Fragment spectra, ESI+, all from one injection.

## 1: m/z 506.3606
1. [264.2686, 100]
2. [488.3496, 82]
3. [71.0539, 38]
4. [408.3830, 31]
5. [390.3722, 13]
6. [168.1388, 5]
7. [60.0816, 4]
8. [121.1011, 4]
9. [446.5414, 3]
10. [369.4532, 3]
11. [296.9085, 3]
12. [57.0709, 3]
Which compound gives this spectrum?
Likely the lipid CerP 26:1;O2 (C26H52NO6P, [M+H]+). RT 25.0 min.

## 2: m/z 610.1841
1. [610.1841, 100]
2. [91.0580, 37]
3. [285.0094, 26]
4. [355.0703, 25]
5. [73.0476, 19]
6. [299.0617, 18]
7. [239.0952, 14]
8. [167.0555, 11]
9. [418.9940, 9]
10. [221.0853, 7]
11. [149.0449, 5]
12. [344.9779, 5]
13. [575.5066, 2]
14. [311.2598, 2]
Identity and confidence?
Likely siloxane background ion. (p = 0.95). RT 25.0 min.

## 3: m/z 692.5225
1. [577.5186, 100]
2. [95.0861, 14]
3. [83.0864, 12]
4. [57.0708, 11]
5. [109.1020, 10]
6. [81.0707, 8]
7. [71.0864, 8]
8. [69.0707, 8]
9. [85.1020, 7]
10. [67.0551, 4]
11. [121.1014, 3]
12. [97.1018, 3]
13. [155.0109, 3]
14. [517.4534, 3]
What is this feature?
Composition C37H75NO8P+; not identified further. RT 24.7 min.

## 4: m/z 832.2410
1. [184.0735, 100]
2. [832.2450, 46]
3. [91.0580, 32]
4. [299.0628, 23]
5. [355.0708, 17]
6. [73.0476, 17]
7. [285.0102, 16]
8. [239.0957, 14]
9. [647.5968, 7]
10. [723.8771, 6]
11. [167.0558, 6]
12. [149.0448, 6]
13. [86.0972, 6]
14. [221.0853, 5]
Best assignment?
Likely siloxane background ion. (p = 0.95). RT 24.8 min.

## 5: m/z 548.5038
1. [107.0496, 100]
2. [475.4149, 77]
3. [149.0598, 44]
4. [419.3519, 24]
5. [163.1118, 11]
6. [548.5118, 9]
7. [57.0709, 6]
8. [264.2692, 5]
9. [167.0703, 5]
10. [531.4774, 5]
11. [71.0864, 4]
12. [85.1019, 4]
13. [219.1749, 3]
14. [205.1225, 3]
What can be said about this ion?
Likely Irganox 1076, CCCCCCCCCCCCCCCCCCOC(=O)CCc1cc(C(C)(C)C)c(O)c(C(C)(C)C)c1 or a close isomer (C35H62O3, [M+NH4]+). Likely class: Fatty Acyls. (p = 0.75). RT 24.8 min.
Peak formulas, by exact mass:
57.0709 = C4H9+
107.0496 = C7H7O+
149.0598 = C9H9O2+
163.1118 = C11H15O+
167.0703 = C9H11O3+
264.2692 = C18H34N+
419.3519 = C27H47O3+
475.4149 = C31H55O3+ loss of C4H11N
531.4774 = C35H63O3+ loss of NH3
548.5118 = C35H66NO3+ precursor
Possible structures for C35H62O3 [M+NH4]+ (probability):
Irganox 1076, CCCCCCCCCCCCCCCCCCOC(=O)CCc1cc(C(C)(C)C)c(O)c(C(C)(C)C)c1 (75%)
octadecyl 3-(2,3-ditert-butyl-4-hydroxyphenyl)propanoate, CCCCCCCCCCCCCCCCCCOC(=O)CCc1ccc(O)c(C(C)(C)C)c1C(C)(C)C (3%)
other (22%)

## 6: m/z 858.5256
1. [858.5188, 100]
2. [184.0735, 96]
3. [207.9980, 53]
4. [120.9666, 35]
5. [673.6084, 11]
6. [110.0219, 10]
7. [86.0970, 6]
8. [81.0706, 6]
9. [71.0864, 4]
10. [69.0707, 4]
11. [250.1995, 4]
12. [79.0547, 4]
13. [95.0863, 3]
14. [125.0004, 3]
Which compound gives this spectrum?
Fragments with one fitting formula: 86.0970 C5H12N+, 81.0706 C6H9+. No formula scored well. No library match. RT 24.8 min.

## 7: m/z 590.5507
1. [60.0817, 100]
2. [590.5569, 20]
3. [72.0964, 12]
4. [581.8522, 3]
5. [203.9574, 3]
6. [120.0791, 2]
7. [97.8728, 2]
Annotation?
Fragments with one fitting formula: 60.0817 C3H10N+. Candidate ion formulas, none certain: C38H72NO3+ (score 0.56, explains 58%). The first would be C38H71NO3 as [M+H]+. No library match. RT 25.0 min.

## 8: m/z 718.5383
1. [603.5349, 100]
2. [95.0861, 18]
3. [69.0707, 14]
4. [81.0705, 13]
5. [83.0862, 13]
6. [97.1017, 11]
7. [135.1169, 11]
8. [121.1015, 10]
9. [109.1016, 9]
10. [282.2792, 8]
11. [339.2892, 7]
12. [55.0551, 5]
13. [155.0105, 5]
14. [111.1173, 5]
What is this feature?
Composition C39H77NO8P+; not identified further. RT 25.0 min.

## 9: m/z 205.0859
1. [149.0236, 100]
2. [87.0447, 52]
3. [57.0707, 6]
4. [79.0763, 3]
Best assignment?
Likely Monobutyl phthalate, CCCCOC(=O)c1ccccc1C(=O)O or a close isomer (C12H14O4, [M+H-H2O]+). (p = 0.83). RT 24.9 min.
Peak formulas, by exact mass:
57.0707 = C4H9+
87.0447 = C4H7O2+
149.0236 = C8H5O3+ loss of C4H8
Possible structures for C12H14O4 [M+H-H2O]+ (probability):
Monobutyl phthalate, CCCCOC(=O)c1ccccc1C(=O)O (42%)
other (58%)

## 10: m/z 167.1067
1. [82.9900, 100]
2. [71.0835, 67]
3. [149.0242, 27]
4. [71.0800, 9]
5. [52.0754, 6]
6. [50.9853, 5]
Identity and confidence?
Tentative composition C10H15O2+. Some main peaks are unassigned, so the spectrum may be mixed. RT 24.8 min.

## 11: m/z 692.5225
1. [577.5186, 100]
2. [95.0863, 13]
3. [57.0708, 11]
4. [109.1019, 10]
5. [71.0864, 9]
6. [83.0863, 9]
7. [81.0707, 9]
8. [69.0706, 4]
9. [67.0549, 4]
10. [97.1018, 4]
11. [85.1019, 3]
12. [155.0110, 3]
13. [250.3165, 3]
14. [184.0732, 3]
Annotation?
Composition C37H75NO8P+; not identified further. RT 24.9 min.

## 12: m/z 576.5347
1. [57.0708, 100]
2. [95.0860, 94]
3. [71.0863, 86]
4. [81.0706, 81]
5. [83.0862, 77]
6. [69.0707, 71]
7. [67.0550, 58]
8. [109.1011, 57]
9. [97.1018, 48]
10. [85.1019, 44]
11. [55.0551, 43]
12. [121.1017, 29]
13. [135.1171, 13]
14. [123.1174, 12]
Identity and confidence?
C37H70NO3+; most likely C37H66O3 as [M+NH4]+. No structure assigned. (p = 0.74). RT 25.2 min.
Peak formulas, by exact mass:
55.0551 = C4H7+
57.0708 = C4H9+
67.0550 = C5H7+
69.0707 = C5H9+
71.0863 = C5H11+
81.0706 = C6H9+
83.0862 = C6H11+
85.1019 = C6H13+
95.0860 = C7H11+
97.1018 = C7H13+
109.1011 = C8H13+
121.1017 = C9H13+
123.1174 = C9H15+
135.1171 = C10H15+
Possible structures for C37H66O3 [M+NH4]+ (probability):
Epomusenin A, CCCCCCCCCCCCC=CCCC1OC1CCCCCCCCCCCCCCC1=CC(C)OC1=O (7%)
CCCCCCCCCCCCCCC1OC1CCC=CCCCCCCCCCCCCC1=CC(C)OC1=O (in silico) (4%)
other (89%)

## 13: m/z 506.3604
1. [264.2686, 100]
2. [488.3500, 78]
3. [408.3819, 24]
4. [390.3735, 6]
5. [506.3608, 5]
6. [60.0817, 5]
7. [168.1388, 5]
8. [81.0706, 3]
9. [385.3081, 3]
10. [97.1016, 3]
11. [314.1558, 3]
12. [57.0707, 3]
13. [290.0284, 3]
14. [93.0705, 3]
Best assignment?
Likely the lipid CerP 26:1;O2 (C26H52NO6P, [M+H]+). (p = 0.81). RT 25.2 min.
Peak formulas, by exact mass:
60.0817 = C3H10N+
168.1388 = C10H18NO+
264.2686 = C18H34N+
488.3500 = C26H51NO5P+ loss of H2O
506.3608 = C26H53NO6P+ precursor

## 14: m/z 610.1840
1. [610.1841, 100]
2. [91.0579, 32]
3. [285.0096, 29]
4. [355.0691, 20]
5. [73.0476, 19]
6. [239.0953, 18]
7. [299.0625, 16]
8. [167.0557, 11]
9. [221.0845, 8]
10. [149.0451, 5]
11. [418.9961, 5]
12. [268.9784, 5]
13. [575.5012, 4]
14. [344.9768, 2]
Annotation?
Likely siloxane background ion. (p = 0.95). RT 25.2 min.

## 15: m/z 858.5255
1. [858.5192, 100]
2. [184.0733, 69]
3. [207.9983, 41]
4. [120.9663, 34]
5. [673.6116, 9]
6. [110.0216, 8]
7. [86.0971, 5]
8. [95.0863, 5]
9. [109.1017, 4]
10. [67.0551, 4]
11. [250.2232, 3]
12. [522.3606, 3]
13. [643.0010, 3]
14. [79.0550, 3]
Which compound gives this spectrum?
Fragments with one fitting formula: 109.1017 C8H13+, 95.0863 C7H11+, 86.0971 C5H12N+, 67.0551 C5H7+. No formula scored well. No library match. RT 24.9 min.

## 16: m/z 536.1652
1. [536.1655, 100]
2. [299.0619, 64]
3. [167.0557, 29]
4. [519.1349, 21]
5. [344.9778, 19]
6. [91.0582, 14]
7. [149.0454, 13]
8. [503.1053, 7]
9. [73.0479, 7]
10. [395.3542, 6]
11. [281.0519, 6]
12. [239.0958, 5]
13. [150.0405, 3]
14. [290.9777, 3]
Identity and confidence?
Likely siloxane background ion. (p = 0.95). RT 25.1 min.

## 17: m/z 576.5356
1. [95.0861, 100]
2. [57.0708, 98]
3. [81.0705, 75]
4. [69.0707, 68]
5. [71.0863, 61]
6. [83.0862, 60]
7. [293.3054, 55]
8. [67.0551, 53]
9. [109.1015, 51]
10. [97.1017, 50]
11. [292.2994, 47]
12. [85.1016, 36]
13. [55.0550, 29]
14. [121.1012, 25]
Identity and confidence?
C37H70NO3+; most likely C37H66O3 as [M+NH4]+. No structure assigned. (p = 0.73). RT 24.8 min.
Peak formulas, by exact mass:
55.0550 = C4H7+
57.0708 = C4H9+
67.0551 = C5H7+
69.0707 = C5H9+
71.0863 = C5H11+
81.0705 = C6H9+
83.0862 = C6H11+
85.1016 = C6H13+
95.0861 = C7H11+
97.1017 = C7H13+
109.1015 = C8H13+
121.1012 = C9H13+
Possible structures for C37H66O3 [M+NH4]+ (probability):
Epomusenin A, CCCCCCCCCCCCC=CCCC1OC1CCCCCCCCCCCCCCC1=CC(C)OC1=O (7%)
CCCCCCCCCCCCCCC1OC1CCC=CCCCCCCCCCCCCC1=CC(C)OC1=O (in silico) (4%)
other (89%)

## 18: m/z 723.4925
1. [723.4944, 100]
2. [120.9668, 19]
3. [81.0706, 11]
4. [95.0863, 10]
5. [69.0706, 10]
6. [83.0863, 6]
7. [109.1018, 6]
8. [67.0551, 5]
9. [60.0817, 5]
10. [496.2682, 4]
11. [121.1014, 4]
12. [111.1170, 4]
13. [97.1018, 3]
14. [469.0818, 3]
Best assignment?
Tentative composition C39H73NaO8P+. Likely class: Glycerophospholipids. (p = 0.81). RT 25.2 min.
Peak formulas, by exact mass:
67.0551 = C5H7+
69.0706 = C5H9+
81.0706 = C6H9+
83.0863 = C6H11+
95.0863 = C7H11+
97.1018 = C7H13+
109.1018 = C8H13+
111.1170 = C8H15+
121.1014 = C9H13+
723.4944 = C39H73NaO8P+ precursor

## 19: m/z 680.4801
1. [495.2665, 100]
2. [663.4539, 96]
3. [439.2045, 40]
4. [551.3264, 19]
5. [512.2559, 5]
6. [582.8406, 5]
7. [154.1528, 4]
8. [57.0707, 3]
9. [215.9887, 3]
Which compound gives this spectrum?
[M+NH4]+ of C42H63O4P, probably Tris(2,4-di-tert-butylphenyl)phosphate, CC(C)(C)c1ccc(OP(=O)(Oc2ccc(C(C)(C)C)cc2C(C)(C)C)Oc2ccc(C(C)(C)C)cc2C(C)(C)C)c(C(C)(C)C)c1. Likely class: Organic phosphoric acids and derivatives. (p = 0.74). RT 25.1 min.
Peak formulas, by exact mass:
439.2045 = C26H32O4P+
495.2665 = C30H40O4P+
663.4539 = C42H64O4P+ loss of NH3
Possible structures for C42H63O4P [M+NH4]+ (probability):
Tris(2,4-di-tert-butylphenyl)phosphate, CC(C)(C)c1ccc(OP(=O)(Oc2ccc(C(C)(C)C)cc2C(C)(C)C)Oc2ccc(C(C)(C)C)cc2C(C)(C)C)c(C(C)(C)C)c1 (74%)
other (26%)

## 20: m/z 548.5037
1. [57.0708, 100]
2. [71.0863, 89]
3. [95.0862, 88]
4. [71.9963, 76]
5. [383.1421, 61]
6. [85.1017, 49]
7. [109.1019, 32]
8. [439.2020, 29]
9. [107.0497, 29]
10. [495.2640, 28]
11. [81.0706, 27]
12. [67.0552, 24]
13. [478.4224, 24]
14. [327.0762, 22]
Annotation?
Tentative composition C35H66NO3+. (p = 0.77). RT 24.8 min.
Peak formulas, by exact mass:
57.0708 = C4H9+
67.0552 = C5H7+
71.0863 = C5H11+
81.0706 = C6H9+
85.1017 = C6H13+
95.0862 = C7H11+
107.0497 = C7H7O+
109.1019 = C8H13+

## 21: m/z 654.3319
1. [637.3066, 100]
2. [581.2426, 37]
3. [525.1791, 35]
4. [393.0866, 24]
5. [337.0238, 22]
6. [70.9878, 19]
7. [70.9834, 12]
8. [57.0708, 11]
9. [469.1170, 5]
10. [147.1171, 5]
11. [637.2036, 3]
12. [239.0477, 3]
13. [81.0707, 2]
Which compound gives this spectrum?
[M+NH4]+ of C33H50O8P2; best candidate, uncertain: CC(C)(C)c1ccc(OP2(=O)OCC3(CO2)COP(=O)(Oc2ccc(C(C)(C)C)cc2C(C)(C)C)OC3)c(C(C)(C)C)c1. (p = 0.64). RT 24.8 min.
Peak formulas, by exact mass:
57.0708 = C4H9+
147.1171 = C11H15+
337.0238 = C11H15O8P2+
393.0866 = C15H23O8P2+
637.3066 = C33H51O8P2+ loss of NH3
Possible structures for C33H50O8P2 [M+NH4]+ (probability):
CC(C)(C)c1ccc(OP2(=O)OCC3(CO2)COP(=O)(Oc2ccc(C(C)(C)C)cc2C(C)(C)C)OC3)c(C(C)(C)C)c1 (64%)
other (36%)

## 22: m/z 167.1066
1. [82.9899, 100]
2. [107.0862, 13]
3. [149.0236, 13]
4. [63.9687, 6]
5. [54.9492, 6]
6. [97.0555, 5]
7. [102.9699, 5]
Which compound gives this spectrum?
Losses from the precursor: C2H4O2 to 107.0862. Fragments with one fitting formula: 107.0862 C8H11+. No formula scored well. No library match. RT 25.0 min.

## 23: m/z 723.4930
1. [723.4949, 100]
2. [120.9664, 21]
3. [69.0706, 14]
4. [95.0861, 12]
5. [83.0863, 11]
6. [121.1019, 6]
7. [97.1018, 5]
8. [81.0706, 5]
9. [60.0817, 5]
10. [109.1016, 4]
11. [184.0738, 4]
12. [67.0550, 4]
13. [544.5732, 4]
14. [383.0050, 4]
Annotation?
Tentative composition C39H73NaO8P+. (p = 0.80). RT 25.0 min.
Peak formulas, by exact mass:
67.0550 = C5H7+
69.0706 = C5H9+
81.0706 = C6H9+
83.0863 = C6H11+
95.0861 = C7H11+
97.1018 = C7H13+
109.1016 = C8H13+
121.1019 = C9H13+
723.4949 = C39H73NaO8P+ precursor

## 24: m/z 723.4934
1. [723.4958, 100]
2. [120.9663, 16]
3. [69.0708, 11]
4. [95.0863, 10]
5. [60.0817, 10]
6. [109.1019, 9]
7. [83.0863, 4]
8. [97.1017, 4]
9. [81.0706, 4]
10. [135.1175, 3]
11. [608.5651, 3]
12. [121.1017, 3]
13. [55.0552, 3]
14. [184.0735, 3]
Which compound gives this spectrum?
Tentative composition C39H73NaO8P+. Likely class: Glycerophospholipids. (p = 0.81). RT 24.8 min.
Peak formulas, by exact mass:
55.0552 = C4H7+
69.0708 = C5H9+
81.0706 = C6H9+
83.0863 = C6H11+
95.0863 = C7H11+
97.1017 = C7H13+
109.1019 = C8H13+
121.1017 = C9H13+
135.1175 = C10H15+
723.4958 = C39H73NaO8P+ precursor

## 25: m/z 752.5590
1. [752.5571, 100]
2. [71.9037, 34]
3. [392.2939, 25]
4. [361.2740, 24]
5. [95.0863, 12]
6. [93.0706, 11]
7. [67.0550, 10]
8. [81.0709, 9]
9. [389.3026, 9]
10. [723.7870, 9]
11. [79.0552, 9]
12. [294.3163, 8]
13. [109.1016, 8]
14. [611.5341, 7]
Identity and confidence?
Fragments with one fitting formula: 109.1016 C8H13+, 95.0863 C7H11+, 93.0706 C7H9+, 79.0552 C6H7+, 67.0550 C5H7+. No formula scored well. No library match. RT 24.8 min.

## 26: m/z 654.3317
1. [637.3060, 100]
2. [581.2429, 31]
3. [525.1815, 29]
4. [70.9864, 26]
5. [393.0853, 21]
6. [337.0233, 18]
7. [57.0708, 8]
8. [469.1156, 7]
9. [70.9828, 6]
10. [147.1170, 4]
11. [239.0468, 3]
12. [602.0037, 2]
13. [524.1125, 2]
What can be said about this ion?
[M+NH4]+ of C33H50O8P2; best candidate, uncertain: CC(C)(C)c1ccc(OP2(=O)OCC3(CO2)COP(=O)(Oc2ccc(C(C)(C)C)cc2C(C)(C)C)OC3)c(C(C)(C)C)c1. (p = 0.64). RT 25.2 min.
Peak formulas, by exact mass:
57.0708 = C4H9+
525.1815 = C25H35O8P2+
581.2429 = C29H43O8P2+ loss of C4H11N
637.3060 = C33H51O8P2+ loss of NH3
Possible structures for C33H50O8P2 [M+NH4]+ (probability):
CC(C)(C)c1ccc(OP2(=O)OCC3(CO2)COP(=O)(Oc2ccc(C(C)(C)C)cc2C(C)(C)C)OC3)c(C(C)(C)C)c1 (64%)
other (36%)

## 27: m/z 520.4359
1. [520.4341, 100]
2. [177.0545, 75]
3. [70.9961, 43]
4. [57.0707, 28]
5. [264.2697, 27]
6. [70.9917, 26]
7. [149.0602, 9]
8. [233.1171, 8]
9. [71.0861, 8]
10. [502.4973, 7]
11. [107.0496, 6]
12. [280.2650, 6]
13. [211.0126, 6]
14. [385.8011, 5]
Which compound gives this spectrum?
Fragments with one fitting formula: 107.0496 C7H7O+, 71.0861 C5H11+, 57.0707 C4H9+. No formula scored well. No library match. RT 24.9 min.

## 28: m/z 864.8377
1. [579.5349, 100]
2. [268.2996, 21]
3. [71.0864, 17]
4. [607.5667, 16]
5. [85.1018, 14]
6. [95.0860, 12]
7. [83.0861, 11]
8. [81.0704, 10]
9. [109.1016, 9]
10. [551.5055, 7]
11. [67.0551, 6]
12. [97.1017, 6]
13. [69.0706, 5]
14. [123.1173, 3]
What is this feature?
Tentative composition C55H110NO5+. RT 24.7 min.
Peak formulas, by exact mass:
67.0551 = C5H7+
69.0706 = C5H9+
71.0864 = C5H11+
81.0704 = C6H9+
83.0861 = C6H11+
85.1018 = C6H13+
95.0860 = C7H11+
97.1017 = C7H13+
109.1016 = C8H13+
551.5055 = C35H67O4+
579.5349 = C37H71O4+
607.5667 = C39H75O4+

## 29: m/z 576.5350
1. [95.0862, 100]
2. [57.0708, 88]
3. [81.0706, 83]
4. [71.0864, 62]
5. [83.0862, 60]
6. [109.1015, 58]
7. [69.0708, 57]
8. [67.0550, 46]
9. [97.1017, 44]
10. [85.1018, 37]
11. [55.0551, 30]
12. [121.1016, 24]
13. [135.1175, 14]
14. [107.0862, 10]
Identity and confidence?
C37H70NO3+; most likely C37H66O3 as [M+NH4]+. No structure assigned. (p = 0.74). RT 25.0 min.
Peak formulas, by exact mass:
55.0551 = C4H7+
57.0708 = C4H9+
67.0550 = C5H7+
69.0708 = C5H9+
71.0864 = C5H11+
81.0706 = C6H9+
83.0862 = C6H11+
85.1018 = C6H13+
95.0862 = C7H11+
97.1017 = C7H13+
107.0862 = C8H11+
109.1015 = C8H13+
121.1016 = C9H13+
135.1175 = C10H15+
Possible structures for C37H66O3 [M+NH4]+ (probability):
Epomusenin A, CCCCCCCCCCCCC=CCCC1OC1CCCCCCCCCCCCCCC1=CC(C)OC1=O (7%)
CCCCCCCCCCCCCCC1OC1CCC=CCCCCCCCCCCCCC1=CC(C)OC1=O (in silico) (4%)
other (89%)

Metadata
Sample origin: Mus musculus
Instrument: Q Exactive
Sample metadata: material: whole brain; extract: chloroform lipid extract, 3x diluted; method: reverse phase LC, Q Exactive, positive mode; genotype: wild type
Title: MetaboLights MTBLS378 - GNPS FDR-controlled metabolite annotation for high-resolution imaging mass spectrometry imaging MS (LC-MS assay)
